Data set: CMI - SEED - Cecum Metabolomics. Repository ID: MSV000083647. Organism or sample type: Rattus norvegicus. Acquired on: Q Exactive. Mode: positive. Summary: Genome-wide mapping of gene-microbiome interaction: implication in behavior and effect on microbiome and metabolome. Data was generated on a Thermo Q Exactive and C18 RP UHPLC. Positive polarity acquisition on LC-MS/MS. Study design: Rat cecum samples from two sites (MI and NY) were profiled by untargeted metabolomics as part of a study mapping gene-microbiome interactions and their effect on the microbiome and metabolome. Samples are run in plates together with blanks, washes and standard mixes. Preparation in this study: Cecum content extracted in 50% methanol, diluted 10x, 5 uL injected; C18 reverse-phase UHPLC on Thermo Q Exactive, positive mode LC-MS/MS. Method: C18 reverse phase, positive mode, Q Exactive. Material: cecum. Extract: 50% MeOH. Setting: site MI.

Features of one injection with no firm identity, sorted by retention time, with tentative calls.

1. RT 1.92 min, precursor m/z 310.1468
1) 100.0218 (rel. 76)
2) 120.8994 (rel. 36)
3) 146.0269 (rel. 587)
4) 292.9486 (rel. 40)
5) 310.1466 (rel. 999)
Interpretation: Tentative composition C16H24NO3S+.
Peaks:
- 100.0218: C4H6NS+
- 146.0269: C5H8NO2S+
- 310.1466: C16H24NO3S+ precursor
Ranked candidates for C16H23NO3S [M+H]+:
- CCC(C)(C)c1ccc(OCC2NC(C(=O)O)CS2)cc1, p=27%
- Cc1ccc(C(C)(C)C)c(OCC2NC(C(=O)O)CS2)c1, p=4%
- not listed, p=69%

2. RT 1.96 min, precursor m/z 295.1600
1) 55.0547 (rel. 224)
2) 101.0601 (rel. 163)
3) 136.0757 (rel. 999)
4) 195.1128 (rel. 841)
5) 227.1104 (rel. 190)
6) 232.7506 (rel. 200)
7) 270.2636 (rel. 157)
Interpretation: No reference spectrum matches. No formula scored well. Fragments with one fitting formula: 136.0757 C8H10NO+, 55.0547 C4H7+. Possible markers: 136.0757 (tyrosine immonium).

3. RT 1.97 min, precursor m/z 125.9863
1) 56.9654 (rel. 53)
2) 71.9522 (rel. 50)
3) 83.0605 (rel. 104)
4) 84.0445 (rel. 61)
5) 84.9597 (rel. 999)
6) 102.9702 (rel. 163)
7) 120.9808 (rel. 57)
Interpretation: Probably not a sample metabolite as such: calcium adduct ion, CaC3H4NO2+.

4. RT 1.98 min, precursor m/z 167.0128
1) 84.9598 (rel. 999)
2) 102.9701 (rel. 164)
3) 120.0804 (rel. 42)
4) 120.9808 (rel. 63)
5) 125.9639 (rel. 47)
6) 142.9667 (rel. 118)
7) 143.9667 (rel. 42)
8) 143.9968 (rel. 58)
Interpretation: Likely inorganic or metal-containing ion.

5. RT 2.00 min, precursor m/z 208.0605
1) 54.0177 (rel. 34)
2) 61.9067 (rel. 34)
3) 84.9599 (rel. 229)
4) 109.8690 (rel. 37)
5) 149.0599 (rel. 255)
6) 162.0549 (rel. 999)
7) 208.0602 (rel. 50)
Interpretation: Likely formula C10H9NO4 ([M+H]+, ion C10H10NO4+).
Peaks:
- 149.0599: C9H9O2+ (CHNO2 lost)
- 162.0549: C9H8NO2+ (CH2O2 lost)
- 208.0602: C10H10NO4+ precursor

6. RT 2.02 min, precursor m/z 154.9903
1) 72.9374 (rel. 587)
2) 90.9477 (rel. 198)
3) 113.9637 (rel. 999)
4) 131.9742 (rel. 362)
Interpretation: Likely inorganic or metal-containing ion.

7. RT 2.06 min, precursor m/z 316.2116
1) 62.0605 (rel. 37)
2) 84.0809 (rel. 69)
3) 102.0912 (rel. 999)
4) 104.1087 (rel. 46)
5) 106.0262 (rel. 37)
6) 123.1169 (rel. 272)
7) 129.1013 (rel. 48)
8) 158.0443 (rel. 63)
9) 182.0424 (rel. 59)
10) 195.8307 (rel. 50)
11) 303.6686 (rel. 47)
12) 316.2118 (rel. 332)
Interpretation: Likely formula C16H29NO5 ([M+H]+, ion C16H30NO5+).
Peaks:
- 84.0809: C5H10N+
- 102.0912: C5H12NO+
- 123.1169: C9H15+
- 158.0443: C6H8NO4+
- 316.2118: C16H30NO5+ precursor
Ranked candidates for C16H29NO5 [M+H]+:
- COC(=O)CCC(=O)OCCN1C(C)(C)CC(O)CC1(C)C, p=11%
- CC1(C)CC(OC(=O)CCCC(=O)O)CC(C)(C)N1CCO (in silico), p=3%
- COC(=O)CCC(=O)OC1CC(C)(C)N(CCO)C(C)(C)C1 (in silico), p=3%
- not listed, p=83%

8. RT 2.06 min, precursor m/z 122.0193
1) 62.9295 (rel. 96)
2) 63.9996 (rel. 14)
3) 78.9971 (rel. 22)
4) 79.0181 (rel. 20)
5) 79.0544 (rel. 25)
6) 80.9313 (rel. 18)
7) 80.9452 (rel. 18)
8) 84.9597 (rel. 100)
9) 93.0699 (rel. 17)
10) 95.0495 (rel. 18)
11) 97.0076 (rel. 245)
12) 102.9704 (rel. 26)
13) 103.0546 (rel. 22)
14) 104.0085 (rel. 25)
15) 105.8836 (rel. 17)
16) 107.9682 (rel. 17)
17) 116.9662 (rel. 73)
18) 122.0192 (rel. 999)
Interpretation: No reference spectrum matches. No formula scored well. Mass differences fit H2O to 104.0085.

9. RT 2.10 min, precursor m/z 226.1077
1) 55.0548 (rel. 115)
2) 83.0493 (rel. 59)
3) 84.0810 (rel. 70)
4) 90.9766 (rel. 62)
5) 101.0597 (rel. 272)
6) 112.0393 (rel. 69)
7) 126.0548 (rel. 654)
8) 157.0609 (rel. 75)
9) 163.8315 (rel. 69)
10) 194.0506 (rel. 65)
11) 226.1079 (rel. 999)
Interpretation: Tentative composition C11H16NO4+.
Peaks:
- 55.0548: C4H7+
- 83.0493: C5H7O+
- 84.0810: C5H10N+
- 101.0597: C5H9O2+
- 112.0393: C5H6NO2+
- 126.0548: C6H8NO2+
- 226.1079: C11H16NO4+ precursor
Ranked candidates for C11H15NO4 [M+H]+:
- 5-(3-hydroxy-2-methyl-4-oxo-1-pyridinyl)pentanoic acid, Cc1c(O)c(=O)ccn1CCCCC(=O)O, p=35%
- not listed, p=65%

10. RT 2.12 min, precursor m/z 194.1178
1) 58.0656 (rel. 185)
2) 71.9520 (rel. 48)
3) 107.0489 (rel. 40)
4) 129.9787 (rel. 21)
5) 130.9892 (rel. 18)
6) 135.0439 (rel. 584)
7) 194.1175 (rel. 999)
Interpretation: [M]+ of C11H16NO2; best candidate, uncertain: (4-carboxyphenyl)methyl-trimethylazanium, C[N+](C)(C)Cc1ccc(C(=O)O)cc1.
Peaks:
- 58.0656: C3H8N+
- 107.0489: C7H7O+ (C4H9NO lost)
- 135.0439: C8H7O2+ (C3H9N lost)
- 194.1175: C11H16NO2+ precursor
Ranked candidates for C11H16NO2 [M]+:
- (4-carboxyphenyl)methyl-trimethylazanium, C[N+](C)(C)Cc1ccc(C(=O)O)cc1, p=58%
- (3-carboxyphenyl)methyl-trimethylazanium, C[N+](C)(C)Cc1cccc(C(=O)O)c1, p=6%
- not listed, p=36%

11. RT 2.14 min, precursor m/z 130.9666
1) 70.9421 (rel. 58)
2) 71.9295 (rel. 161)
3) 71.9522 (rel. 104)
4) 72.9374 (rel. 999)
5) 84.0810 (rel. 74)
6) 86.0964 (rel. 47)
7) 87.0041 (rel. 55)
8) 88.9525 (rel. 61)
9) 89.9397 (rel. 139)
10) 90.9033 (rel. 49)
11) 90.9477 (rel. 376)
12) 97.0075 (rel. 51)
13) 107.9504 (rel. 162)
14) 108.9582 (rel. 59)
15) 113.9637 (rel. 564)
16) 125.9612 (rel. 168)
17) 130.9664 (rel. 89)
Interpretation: Likely inorganic or metal-containing ion.

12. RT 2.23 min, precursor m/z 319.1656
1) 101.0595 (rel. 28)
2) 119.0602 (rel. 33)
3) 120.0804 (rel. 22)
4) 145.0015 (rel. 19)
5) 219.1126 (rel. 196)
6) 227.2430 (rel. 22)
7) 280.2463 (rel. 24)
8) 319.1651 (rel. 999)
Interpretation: Tentative composition C17H23N2O4+. A better scan would help confirm this.
Peaks:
- 101.0595: C5H9O2+
- 119.0602: C7H7N2+
- 120.0804: C8H10N+
- 219.1126: C12H15N2O2+
- 319.1651: C17H23N2O4+ precursor

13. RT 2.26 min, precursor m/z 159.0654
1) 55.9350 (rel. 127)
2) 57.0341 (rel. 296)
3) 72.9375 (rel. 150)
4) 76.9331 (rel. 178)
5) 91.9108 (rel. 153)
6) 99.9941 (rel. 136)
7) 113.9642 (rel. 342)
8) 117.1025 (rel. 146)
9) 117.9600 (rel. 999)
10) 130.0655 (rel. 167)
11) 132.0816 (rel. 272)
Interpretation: Likely inorganic or metal-containing ion. A better scan would help confirm this.

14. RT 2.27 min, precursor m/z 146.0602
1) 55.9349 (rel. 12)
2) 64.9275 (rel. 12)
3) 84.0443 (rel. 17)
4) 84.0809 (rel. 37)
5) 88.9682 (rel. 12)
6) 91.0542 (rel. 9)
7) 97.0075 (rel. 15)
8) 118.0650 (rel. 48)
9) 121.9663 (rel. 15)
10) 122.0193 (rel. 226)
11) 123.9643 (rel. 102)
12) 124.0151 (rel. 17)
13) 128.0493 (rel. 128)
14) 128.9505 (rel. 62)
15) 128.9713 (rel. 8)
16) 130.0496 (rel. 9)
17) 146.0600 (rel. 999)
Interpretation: Composition C9H8NO+; not identified further.

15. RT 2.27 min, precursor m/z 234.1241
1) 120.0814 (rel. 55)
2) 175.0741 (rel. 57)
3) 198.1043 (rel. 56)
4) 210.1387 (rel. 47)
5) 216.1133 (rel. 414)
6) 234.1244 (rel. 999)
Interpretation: Likely formula C12H15N3O2 ([M+H]+, ion C12H16N3O2+).
Peaks:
- 120.0814: C8H10N+
- 175.0741: C9H9N3O+•
- 216.1133: C12H14N3O+ (H2O lost)
- 234.1244: C12H16N3O2+ precursor

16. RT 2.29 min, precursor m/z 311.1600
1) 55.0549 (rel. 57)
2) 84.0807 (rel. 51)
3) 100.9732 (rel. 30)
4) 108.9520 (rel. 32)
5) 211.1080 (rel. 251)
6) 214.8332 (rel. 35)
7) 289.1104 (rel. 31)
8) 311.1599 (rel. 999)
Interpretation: Likely formula C15H22N2O5 ([M+H]+, ion C15H23N2O5+). A better scan would help confirm this.
Peaks:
- 55.0549: C4H7+
- 84.0807: C5H10N+
- 211.1080: C10H15N2O3+
- 311.1599: C15H23N2O5+ precursor

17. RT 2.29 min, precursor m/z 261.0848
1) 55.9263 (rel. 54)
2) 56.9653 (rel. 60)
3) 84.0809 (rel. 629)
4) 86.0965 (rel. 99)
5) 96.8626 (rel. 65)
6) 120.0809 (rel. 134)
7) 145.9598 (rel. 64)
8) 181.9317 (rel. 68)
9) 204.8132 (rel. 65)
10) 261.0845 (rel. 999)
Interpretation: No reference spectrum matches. No formula scored well. Fragments with one fitting formula: 120.0809 C8H10N+, 86.0965 C5H12N+, 84.0809 C5H10N+. Possible markers: 120.0809 (phenylalanine immonium), 86.0965 (leucine or isoleucine immonium), 84.0809 (lysine or pipecolate immonium).

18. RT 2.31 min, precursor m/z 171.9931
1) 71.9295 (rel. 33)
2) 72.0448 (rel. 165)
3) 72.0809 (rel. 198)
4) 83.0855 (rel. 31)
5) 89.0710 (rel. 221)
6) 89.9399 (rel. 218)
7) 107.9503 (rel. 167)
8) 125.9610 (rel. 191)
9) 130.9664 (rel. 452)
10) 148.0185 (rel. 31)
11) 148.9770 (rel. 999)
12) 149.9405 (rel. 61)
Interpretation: Likely inorganic or metal-containing ion.

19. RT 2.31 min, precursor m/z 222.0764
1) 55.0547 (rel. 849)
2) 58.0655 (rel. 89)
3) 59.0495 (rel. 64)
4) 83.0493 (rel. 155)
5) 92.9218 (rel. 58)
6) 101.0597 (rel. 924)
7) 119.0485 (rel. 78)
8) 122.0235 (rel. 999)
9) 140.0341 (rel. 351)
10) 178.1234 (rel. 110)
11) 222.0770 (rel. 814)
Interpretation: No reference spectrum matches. Ranked ion formulas (unconfirmed): C11H12NO4+ (89% of fragment height). Top candidate: [M+H]+ of C11H11NO4. Assuming C11H12NO4+: peaks explained: 140.0341 C6H6NO3+, 122.0235 C6H4NO2+, 119.0485 C8H7O+, 101.0597 C5H9O2+, 83.0493 C5H7O+, 59.0495 C3H7O+, 58.0655 C3H8N+, 55.0547 C4H7+.
